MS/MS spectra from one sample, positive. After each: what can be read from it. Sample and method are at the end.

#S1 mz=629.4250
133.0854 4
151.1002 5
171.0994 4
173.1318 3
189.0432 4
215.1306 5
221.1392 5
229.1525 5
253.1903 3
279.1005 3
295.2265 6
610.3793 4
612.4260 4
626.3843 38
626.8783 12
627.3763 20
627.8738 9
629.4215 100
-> Small ions: 173.1318 C13H17+, 133.0854 C6H13O3+. Eluted at 5.9 min.

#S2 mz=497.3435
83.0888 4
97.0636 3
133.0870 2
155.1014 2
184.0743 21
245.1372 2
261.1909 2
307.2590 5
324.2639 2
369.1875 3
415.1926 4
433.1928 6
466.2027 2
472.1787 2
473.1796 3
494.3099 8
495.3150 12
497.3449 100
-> Tentative composition C24H51NO7P+. The selected precursor is its M+1 isotope peak. Eluted at 6.0 min.

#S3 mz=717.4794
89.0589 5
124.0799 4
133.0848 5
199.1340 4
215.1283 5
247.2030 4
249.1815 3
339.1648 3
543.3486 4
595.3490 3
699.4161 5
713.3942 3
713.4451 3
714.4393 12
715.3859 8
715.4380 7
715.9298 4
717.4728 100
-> Small ions: 89.0589 C4H9O2+. Often a marker: 89.0589 (polyethylene glycol unit); isomers are possible. Eluted at 6.0 min.
